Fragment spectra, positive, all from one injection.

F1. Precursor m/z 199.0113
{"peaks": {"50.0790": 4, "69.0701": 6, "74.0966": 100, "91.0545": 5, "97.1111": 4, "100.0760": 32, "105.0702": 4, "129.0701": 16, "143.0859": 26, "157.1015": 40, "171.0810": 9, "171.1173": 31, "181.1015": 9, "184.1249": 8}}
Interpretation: Probably not a sample metabolite as such: nickel adduct ion, NiC4H13O5+. This scan alone may not settle the call. (p = 0.72). tR 18.3 min.

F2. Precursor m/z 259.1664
{"peaks": {"57.0702": [7, "C4H9+"], "58.0654": [100, "C3H8N+"], "59.0688": 21, "62.0604": [18, "C2H8NO+ (C10H15NO3 lost)"], "71.0857": [5, "C5H11+ (C7H12N2O4 lost)"], "81.0702": 2, "85.1013": 3, "105.0702": 2, "109.1015": 2, "121.1015": 3, "133.1015": 2, "145.1014": 3, "157.1013": 5, "159.1172": 3, "171.1172": 6, "173.1329": 3, "175.1121": 2, "185.1327": 3, "197.1333": 2, "199.1125": 5, "199.1486": 6, "201.1650": 2, "203.1071": 3, "213.1276": 2, "213.1643": 7, "217.1230": 2, "217.1588": 2, "223.1484": 3, "227.1066": 3, "231.1390": 2, "231.1752": 2, "241.1230": 3, "241.1592": 9, "241.1953": 3, "241.2726": 18, "259.1684": [68, "C12H23N2O4+ (precursor)"]}}
Interpretation: Ion formula probably C12H23N2O4+. The call may need more than this one scan. (p = 0.58). tR 18.3 min.

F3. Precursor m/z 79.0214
{"peaks": {"61.0109": [21, "C2H5S+ (H2O lost)"], "62.0187": 5, "62.9902": 2, "63.9980": 63, "79.0213": [100, "C2H7OS+ (precursor)"]}}
Interpretation: Best structure, with high confidence: Dimethyl sulfoxide, C[S+](C)[O-] (C2H6OS, [M+H]+). (p = 0.90). tR 18.3 min.
Structure candidates for C2H6OS [M+H]+, most likely first: Dimethyl sulfoxide, C[S+](C)[O-], p=90%; not listed, p=10%

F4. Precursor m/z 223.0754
{"peaks": {"105.0338": 3, "107.0857": 1, "121.1015": 1, "145.0288": [5, "C9H5O2+ (C6H6 lost)"], "149.0967": 2, "152.0626": 2, "153.0701": 2, "163.1484": 1, "165.0702": 3, "167.0859": [100, "C13H11+ (C2O2 lost)"], "177.0703": [10, "C14H9+ (CH2O2 lost)"], "178.0781": 5, "179.0860": [6, "C14H11+ (CO2 lost)"], "181.0652": 3, "194.0729": 3, "195.0809": [77, "C14H11O+ (CO lost)"], "195.1172": 1, "205.0764": 8, "205.1227": 4, "205.1592": 1, "223.0757": [39, "C15H11O2+ (precursor)"]}}
Interpretation: Likely formula C15H10O2 ([M+H]+, ion C15H11O2+). (p = 0.73). tR 18.3 min.
Structure candidates for C15H10O2 [M+H]+, most likely first: benzalcoumaranone, O=C1Oc2ccccc2C1=Cc1ccccc1, p=26%; 3-(phenylmethylene)-1-isobenzofuranone, O=C1OC(=Cc2ccccc2)c2ccccc21, p=7%; 3-Phenylcoumarin, O=c1oc2ccccc2cc1-c1ccccc1, p=6%; 4-phenylisochromen-1-one, O=c1occ(-c2ccccc2)c2ccccc12, p=3%; not listed, p=58%

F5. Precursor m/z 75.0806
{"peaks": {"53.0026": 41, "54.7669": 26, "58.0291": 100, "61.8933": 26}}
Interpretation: Ion formula probably C4H11O+. tR 18.3 min.

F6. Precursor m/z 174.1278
{"peaks": {"106.0651": [1, "C7H8N+ (C5H8 lost)"], "112.0473": 1, "116.9663": 1, "117.9666": 1, "118.0653": [2, "C8H8N+ (C4H8 lost)"], "130.9818": 1, "131.9818": 1, "132.0811": [10, "C9H10N+ (C3H6 lost)"], "144.0810": [1, "C10H10N+ (C2H6 lost)"], "144.9973": 1, "145.0889": 1, "145.9975": 1, "146.0966": [1, "C10H12N+ (C2H4 lost)"], "156.0736": 1, "157.9971": 1, "159.0135": 2, "159.1046": [3, "C11H13N+•"], "160.0128": 12, "174.1282": [100, "C12H16N+ (precursor)"]}}
Interpretation: Likely formula C12H15N ([M+H]+, ion C12H16N+). (p = 0.75). tR 18.4 min.
Structure candidates for C12H15N [M+H]+, most likely first: 2,2,4-Trimethyl-1,2-dihydroquinoline, CC1=CC(C)(C)Nc2ccccc21, p=25%; not listed, p=75%

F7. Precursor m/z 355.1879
{"peaks": {"57.0703": [5, "C4H9+"], "61.0109": 4, "62.9820": 3, "67.0545": [24, "C5H7+"], "71.0857": [5, "C5H11+"], "73.0470": 5, "81.0700": [5, "C6H9+"], "85.1011": [3, "C6H13+"], "91.0575": 14, "93.0699": [3, "C7H9+"], "95.0860": [3, "C7H11+"], "105.0734": 4, "107.0857": [4, "C8H11+"], "109.1016": [12, "C8H13+"], "121.1016": [6, "C9H13+"], "133.1012": [5, "C10H13+"], "140.8854": 3, "151.0754": [4, "C9H11O2+"], "157.1014": [3, "C12H13+ (C8H15NaO4 lost)"], "159.1168": [3, "C12H15+ (C8H13NaO4 lost)"], "159.9387": 3, "165.0911": [8, "C10H13O2+ (C10H15NaO2 lost)"], "171.1169": [3, "C13H15+ (C7H13NaO4 lost)"], "205.1227": [3, "C13H17O2+ (C7H11NaO2 lost)"], "217.1224": [5, "C14H17O2+ (C6H11NaO2 lost)"], "229.1984": 7, "283.1695": [3, "C19H23O2+ (CH5NaO2 lost)"], "285.0103": 13, "295.1677": [5, "C18H24NaO2+ (C2H4O2 lost)"], "297.1463": [4, "C17H22NaO3+ (C3H6O lost)"], "309.1848": 6, "309.2237": 4, "337.1783": [11, "C20H26NaO3+ (H2O lost)"], "337.2167": 7, "337.2527": 3, "355.1886": [100, "C20H28NaO4+ (precursor)"]}}
Interpretation: Likely formula C20H28O4 ([M+Na]+, ion C20H28NaO4+). (p = 0.76). tR 18.4 min.

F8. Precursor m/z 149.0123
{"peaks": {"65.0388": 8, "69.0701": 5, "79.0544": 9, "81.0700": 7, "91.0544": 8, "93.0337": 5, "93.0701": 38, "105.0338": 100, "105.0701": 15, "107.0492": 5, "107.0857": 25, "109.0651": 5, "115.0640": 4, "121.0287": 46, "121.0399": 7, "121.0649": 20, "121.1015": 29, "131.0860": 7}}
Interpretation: Formula: undetermined. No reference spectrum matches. tR 18.4 min.

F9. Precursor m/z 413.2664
{"peaks": {"62.9821": 7, "68.9176": 3, "80.9481": 4, "83.0493": [4, "C5H7O+"], "93.0703": [4, "C7H9+"], "95.0857": [4, "C7H11+"], "107.0857": [5, "C8H11+"], "109.1017": [6, "C8H13+"], "121.1011": [4, "C9H13+"], "135.1173": [3, "C10H15+"], "145.1017": [4, "C11H13+"], "147.1173": [5, "C11H15+"], "159.1178": [4, "C12H15+"], "161.1331": [4, "C12H17+"], "171.0057": 13, "173.1333": [4, "C13H17+"], "189.0166": [16, "C8H6NaO4+"], "215.1434": [4, "C15H19O+ (C9H19NaO3 lost)"], "285.1086": 4, "301.1414": [38, "C16H22NaO4+ (C8H16 lost)"], "323.7175": 4, "350.3473": 4, "355.1319": 10, "381.1495": 4, "381.2049": 5, "381.2627": 5, "395.1831": 4, "395.2210": 9, "395.2583": [6, "C24H36NaO3+ (H2O lost)"], "413.2670": [100, "C24H38NaO4+ (precursor)"]}}
Interpretation: Tentatively Diisooctyl phthalate, CC(C)CCCCCOC(=O)c1ccccc1C(=O)OCCCCCC(C)C or a related isomer (C24H38O4, [M+Na]+). Class: Benzene and substituted derivatives. (p = 0.56). tR 18.4 min.
Structure candidates for C24H38O4 [M+Na]+, most likely first: Diisooctyl phthalate, CC(C)CCCCCOC(=O)c1ccccc1C(=O)OCCCCCC(C)C, p=26%; Dioctyl Phthalate, CCCCCCCCOC(=O)c1ccccc1C(=O)OCCCCCCCC, p=19%; CCCCCCC(C)OC(=O)c1ccccc1C(=O)OC(C)CCCCCC, p=8%; not listed, p=47%

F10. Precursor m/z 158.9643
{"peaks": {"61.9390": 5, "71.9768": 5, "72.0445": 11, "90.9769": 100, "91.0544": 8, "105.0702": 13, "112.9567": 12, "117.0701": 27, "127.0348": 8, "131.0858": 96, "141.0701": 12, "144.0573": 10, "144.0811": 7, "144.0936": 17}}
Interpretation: Likely inorganic or metal-containing ion. (p = 0.80). tR 18.4 min.

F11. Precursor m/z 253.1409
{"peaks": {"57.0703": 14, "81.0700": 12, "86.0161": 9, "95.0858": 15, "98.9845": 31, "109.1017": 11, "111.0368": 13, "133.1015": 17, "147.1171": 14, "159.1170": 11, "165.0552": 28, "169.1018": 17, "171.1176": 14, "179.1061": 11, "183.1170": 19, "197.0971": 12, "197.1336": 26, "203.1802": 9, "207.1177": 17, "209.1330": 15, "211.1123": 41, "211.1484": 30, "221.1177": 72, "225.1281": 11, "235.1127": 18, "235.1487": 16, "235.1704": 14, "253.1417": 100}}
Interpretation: Ion formula probably C12H22NaO4+. The call may need more than this one scan. tR 18.4 min.

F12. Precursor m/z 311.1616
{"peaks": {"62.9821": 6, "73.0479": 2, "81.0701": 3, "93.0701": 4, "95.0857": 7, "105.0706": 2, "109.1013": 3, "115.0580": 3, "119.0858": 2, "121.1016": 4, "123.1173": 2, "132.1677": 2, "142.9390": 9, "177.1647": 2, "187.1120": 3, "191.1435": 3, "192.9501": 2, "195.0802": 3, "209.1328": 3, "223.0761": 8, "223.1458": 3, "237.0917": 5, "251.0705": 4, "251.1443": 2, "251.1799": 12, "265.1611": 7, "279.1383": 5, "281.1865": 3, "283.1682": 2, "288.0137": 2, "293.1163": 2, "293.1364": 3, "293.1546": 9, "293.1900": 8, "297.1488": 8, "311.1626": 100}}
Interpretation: The ion is C18H24NaO3+. Another ion of the same compound would help confirm this. tR 18.4 min.

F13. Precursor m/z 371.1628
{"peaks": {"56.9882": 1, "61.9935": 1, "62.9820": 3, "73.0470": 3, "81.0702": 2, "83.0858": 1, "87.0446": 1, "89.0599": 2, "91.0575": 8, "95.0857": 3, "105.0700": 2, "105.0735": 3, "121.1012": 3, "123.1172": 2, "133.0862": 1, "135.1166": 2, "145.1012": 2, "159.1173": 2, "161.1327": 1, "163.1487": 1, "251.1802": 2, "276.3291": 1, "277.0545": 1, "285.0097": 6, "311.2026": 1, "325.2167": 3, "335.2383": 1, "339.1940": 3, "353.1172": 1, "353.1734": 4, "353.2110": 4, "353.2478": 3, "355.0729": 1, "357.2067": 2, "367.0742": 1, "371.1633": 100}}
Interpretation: Ion formula probably C20H28KO4+. This scan alone may not settle the call. tR 18.4 min.

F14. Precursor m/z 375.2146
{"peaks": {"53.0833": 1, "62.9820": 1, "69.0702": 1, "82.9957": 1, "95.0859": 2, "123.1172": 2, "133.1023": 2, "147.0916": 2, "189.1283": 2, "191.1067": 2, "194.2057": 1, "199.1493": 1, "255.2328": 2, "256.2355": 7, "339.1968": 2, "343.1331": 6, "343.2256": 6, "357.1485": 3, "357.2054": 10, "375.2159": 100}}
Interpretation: Likely formula C20H32O5 ([M+Na]+, ion C20H32NaO5+). tR 18.4 min.

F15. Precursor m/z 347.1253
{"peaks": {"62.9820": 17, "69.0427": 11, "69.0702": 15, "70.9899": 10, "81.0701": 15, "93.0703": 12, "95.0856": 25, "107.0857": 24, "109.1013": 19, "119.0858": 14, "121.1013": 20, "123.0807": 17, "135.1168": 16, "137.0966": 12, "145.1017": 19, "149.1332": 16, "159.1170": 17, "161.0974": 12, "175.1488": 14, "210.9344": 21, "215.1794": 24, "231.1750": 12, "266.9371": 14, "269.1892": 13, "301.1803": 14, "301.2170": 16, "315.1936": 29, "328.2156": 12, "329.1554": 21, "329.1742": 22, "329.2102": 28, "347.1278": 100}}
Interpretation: Ion formula probably C20H20NaO4+. Another ion of the same compound would help confirm this. tR 18.4 min.

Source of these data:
Mass spectrometer: Q Exactive HF
Material: river surface water
Setting: river, Luxembourg monitoring
Method: LC-HRMS Q Exactive HF, positive mode
Extract: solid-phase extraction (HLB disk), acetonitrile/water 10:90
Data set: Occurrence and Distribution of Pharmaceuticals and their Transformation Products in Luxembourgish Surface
